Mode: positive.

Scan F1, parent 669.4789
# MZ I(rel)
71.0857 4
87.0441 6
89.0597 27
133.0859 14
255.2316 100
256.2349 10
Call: Small ions: 89.0597 C4H9O2+, 87.0441 C4H7O2+. Possible markers: 89.0597 (polyethylene glycol unit). Formula candidates: C34H69O12+ (score 0.15, explains 93%). RT = 7.2 min

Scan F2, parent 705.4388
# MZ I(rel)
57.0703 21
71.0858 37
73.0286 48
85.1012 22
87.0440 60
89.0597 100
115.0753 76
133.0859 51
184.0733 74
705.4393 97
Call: Small ions: 115.0753 C6H11O2+, 89.0597 C4H9O2+, 87.0440 C4H7O2+, 85.1012 C6H13+, 73.0286 C3H5O2+, 71.0858 C5H11+, 57.0703 C4H9+. Possible markers: 89.0597 (polyethylene glycol unit). RT = 7.2 min

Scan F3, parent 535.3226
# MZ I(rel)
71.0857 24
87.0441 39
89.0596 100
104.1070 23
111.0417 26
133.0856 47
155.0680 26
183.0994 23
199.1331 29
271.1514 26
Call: Ion C28H48NaO8+, likely [M+Na]+ of C28H48O8; structure open. Another ion of the same compound would help confirm this. RT = 7.2 min.
Peak assignments: 271.1514 C12H24NaO5+; 199.1331 C11H19O3+; 183.0994 C8H16NaO3+; 155.0680 C6H12NaO3+; 111.0417 C4H8NaO2+; 87.0441 C4H7O2+; 71.0857 C5H11+

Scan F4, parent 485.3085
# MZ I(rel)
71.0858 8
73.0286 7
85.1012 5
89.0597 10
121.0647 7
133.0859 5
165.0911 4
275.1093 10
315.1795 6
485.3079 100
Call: Ion C24H46NaO8+, likely [M+Na]+ of C24H46O8; structure open. This scan alone may not settle the call. RT = 7.2 min.
Peak assignments: 485.3079 C24H46NaO8+ (precursor); 315.1795 C16H27O6+ (loss of C8H19NaO2); 275.1093 C10H20NaO7+; 165.0911 C10H13O2+; 121.0647 C8H9O+; 89.0597 C4H9O2+; 85.1012 C6H13+; 73.0286 C3H5O2+; 71.0858 C5H11+
Chance of each structure for C24H46O8 [M+Na]+: 0.17 CCCCCCCCCCCCCC(=O)OCCOCCOCCOCCOCC(=O)O (in silico); 0.83 something else

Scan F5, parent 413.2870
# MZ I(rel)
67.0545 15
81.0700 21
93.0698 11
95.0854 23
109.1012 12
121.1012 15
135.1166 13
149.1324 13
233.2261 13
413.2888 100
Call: Best ion formula, uncertain: C23H41O6+. RT = 7.2 min.
Peak assignments: 413.2888 C23H41O6+ (precursor); 233.2261 C17H29+ (loss of C6H12O6); 149.1324 C11H17+; 135.1166 C10H15+; 121.1012 C9H13+; 109.1012 C8H13+; 95.0854 C7H11+; 93.0698 C7H9+; 81.0700 C6H9+; 67.0545 C5H7+
Chance of each structure for C23H40O6 [M+H]+: 0.22 2,4-diacetyloxyheptadec-16-enyl acetate, C=CCCCCCCCCCCCC(CC(COC(C)=O)OC(C)=O)OC(C)=O; 0.78 something else

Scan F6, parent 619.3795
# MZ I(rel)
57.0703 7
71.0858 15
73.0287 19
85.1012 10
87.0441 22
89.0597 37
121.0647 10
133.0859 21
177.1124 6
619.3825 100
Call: Small ions: 121.0647 C8H9O+, 89.0597 C4H9O2+, 87.0441 C4H7O2+, 85.1012 C6H13+, 73.0287 C3H5O2+, 71.0858 C5H11+, 57.0703 C4H9+. Possible markers: 89.0597 (polyethylene glycol unit). Formula candidates: C30H55N2O11+ (score 0.24, explains 97%). RT = 7.2 min

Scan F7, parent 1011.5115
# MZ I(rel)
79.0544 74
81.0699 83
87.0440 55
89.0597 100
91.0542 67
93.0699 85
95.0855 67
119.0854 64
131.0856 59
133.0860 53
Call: Best ion formula, uncertain: C49H80NaO20+. Another ion of the same compound would help confirm this. RT = 7.3 min.
Peak assignments: 131.0856 C10H11+; 119.0854 C9H11+; 95.0855 C7H11+; 93.0699 C7H9+; 91.0542 C7H7+; 89.0597 C4H9O2+; 87.0440 C4H7O2+; 81.0699 C6H9+; 79.0544 C6H7+

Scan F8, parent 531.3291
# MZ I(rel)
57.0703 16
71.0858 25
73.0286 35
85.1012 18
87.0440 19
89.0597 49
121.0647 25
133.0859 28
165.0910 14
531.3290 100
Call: Small ions: 121.0647 C8H9O+, 89.0597 C4H9O2+, 87.0440 C4H7O2+, 85.1012 C6H13+, 73.0286 C3H5O2+, 71.0858 C5H11+, 57.0703 C4H9+. Possible markers: 89.0597 (polyethylene glycol unit). Formula candidates: C31H47O7+ (score 0.27, explains 100%). RT = 7.3 min

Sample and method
Organism: Homo sapiens
Mass spectrometer: Q Exactive
Study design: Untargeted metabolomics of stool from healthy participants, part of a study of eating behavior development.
Clinical group: healthy
Extract: ethanol-water (9:1)
Material: stool
Method: C18 RP-UHPLC, Q Exactive, positive mode
Study: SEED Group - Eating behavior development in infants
